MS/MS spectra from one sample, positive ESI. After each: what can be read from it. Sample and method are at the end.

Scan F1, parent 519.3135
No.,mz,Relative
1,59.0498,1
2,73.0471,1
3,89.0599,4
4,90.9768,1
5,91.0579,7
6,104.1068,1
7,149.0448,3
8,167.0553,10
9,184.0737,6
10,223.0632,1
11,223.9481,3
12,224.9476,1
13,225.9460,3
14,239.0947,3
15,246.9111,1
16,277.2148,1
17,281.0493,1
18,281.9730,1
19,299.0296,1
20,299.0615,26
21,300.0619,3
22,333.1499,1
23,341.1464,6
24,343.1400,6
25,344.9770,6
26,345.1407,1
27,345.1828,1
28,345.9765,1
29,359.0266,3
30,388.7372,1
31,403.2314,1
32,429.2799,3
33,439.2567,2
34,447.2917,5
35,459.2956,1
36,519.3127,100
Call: Reads as siloxane background ion. Estimated probability 0.95. tR 1627 s.

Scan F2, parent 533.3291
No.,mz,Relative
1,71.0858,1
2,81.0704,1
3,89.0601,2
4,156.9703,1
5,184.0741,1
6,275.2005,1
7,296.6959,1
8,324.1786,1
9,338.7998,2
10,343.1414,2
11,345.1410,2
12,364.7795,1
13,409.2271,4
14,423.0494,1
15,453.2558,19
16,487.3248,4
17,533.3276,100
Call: Precursor loses CH2O2 to 487.3248. By mass alone: 89.0601 C4H9O2+, 81.0704 C6H9+. tR 1621 s.

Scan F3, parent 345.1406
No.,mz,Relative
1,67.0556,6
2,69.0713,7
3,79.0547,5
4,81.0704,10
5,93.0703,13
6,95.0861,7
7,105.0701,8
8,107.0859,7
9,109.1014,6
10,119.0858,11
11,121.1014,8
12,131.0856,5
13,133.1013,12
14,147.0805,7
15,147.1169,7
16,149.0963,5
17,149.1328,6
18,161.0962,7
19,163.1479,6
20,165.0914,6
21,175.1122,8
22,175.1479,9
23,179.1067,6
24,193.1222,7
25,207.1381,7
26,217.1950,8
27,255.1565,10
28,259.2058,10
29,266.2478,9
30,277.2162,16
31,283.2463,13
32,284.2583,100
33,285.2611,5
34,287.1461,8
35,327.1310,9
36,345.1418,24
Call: By mass alone: 161.0962 C11H13O+, 149.1328 C11H17+, 149.0963 C10H13O+, 147.1169 C11H15+, 147.0805 C10H11O+, 133.1013 C10H13+, 131.0856 C10H11+, 121.1014 C9H13+, 119.0858 C9H11+, 109.1014 C8H13+, 107.0859 C8H11+, 105.0701 C8H9+, 95.0861 C7H11+, 93.0703 C7H9+, 81.0704 C6H9+, 79.0547 C6H7+. tR 1622 s.

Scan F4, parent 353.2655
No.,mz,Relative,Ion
1,57.0707,31,C4H9+
2,59.0499,87,C3H7O+
3,69.0706,43,C5H9+
4,71.0862,32,C5H11+
5,81.0704,39,C6H9+
6,83.0860,41,C6H11+
7,85.1016,10,C6H13+
8,87.0446,25,C4H7O2+
9,89.0602,30,
10,95.0859,36,C7H11+
11,97.1015,49,C7H13+
12,101.0602,58,C5H9O2+
13,109.1016,28,C8H13+
14,111.1171,27,C8H15+
15,121.1013,10,C9H13+
16,123.1171,9,C9H15+
17,125.1326,9,C9H17+
18,135.1167,10,C10H15+
19,139.0152,58,
20,149.1323,11,C11H17+
21,151.1122,9,C10H15O+
22,196.9735,10,
23,198.9716,25,
24,217.1955,36,C16H25+
25,235.2063,30,C16H27O+
26,251.2012,19,C16H27O2+
27,262.2531,10,
28,274.9790,94,
29,276.9765,43,
30,291.2482,100,
31,292.2527,20,
32,311.1891,10,
33,319.1210,70,
34,321.1398,97,
35,339.1513,42,
36,353.2663,51,C19H38NaO4+ (precursor)
Call: Best ion formula, uncertain: C19H38NaO4+. Estimated probability 0.54. tR 1627 s.

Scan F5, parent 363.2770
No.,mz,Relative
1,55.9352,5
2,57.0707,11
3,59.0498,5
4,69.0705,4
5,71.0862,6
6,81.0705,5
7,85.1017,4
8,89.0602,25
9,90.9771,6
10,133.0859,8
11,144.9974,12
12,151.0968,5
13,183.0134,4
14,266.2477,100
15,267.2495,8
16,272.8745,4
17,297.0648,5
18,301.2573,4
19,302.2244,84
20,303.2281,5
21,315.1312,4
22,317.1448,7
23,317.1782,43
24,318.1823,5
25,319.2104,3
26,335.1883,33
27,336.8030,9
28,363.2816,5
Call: By mass alone: 133.0859 C6H13O3+, 89.0602 C4H9O2+, 71.0862 C5H11+, 59.0498 C3H7O+. tR 1623 s.

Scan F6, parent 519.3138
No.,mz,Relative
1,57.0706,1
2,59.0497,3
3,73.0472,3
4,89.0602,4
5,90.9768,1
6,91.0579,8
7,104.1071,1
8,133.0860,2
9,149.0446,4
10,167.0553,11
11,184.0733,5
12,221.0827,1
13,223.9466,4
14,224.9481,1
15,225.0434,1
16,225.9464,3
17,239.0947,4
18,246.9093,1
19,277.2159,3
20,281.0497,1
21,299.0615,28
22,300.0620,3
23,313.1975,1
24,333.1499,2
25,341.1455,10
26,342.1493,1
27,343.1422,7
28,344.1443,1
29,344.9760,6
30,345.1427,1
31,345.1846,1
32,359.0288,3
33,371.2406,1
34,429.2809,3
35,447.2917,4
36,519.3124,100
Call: Reads as siloxane background ion. Estimated probability 0.95. tR 1620 s.

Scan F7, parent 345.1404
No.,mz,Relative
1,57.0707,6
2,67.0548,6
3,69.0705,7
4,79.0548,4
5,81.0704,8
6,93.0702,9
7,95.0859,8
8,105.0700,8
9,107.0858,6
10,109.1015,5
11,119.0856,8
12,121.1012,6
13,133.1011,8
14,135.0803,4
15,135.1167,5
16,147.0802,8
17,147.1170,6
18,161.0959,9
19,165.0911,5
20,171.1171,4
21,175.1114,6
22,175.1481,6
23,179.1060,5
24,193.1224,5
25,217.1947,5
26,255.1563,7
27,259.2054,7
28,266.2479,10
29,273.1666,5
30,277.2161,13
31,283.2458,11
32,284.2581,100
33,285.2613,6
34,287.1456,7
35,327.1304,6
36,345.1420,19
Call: Best ion formula, uncertain: C12H25O11+. Possibly formed in the source. tR 1628 s.

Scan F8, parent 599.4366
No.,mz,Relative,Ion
1,57.0342,10,C3H5O+
2,59.0499,100,C3H7O+
3,89.0603,9,C4H9O2+
4,101.0601,24,C5H9O2+
5,115.0758,7,C6H11O2+
6,117.0913,24,C6H13O2+
Call: [M+H]+ of C30H62O11; a weak lead is CC(O)COC(C)COC(C)COC(C)COC(C)COCC(C)OCC(C)OCC(C)OCC(C)OCC(C)O or something close to it. Class: Organooxygen compounds. Estimated probability 0.52. tR 1622 s.
Possible structures for C30H62O11 [M+H]+ (probability): PPG (10), CC(O)COC(C)COC(C)COC(C)COC(C)COC(C)COC(C)COC(C)COC(C)COC(C)CO (30%); CC(O)COC(C)COC(C)COC(C)COC(C)COCC(C)OCC(C)OCC(C)OCC(C)OCC(C)O (13%); not listed (57%)

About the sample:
Species: Bathymodiolus brooksi
Acquired on: Q Exactive
Preparation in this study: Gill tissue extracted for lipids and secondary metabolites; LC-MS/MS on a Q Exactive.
Material: gill tissue
Project: Bathymodiolus comp
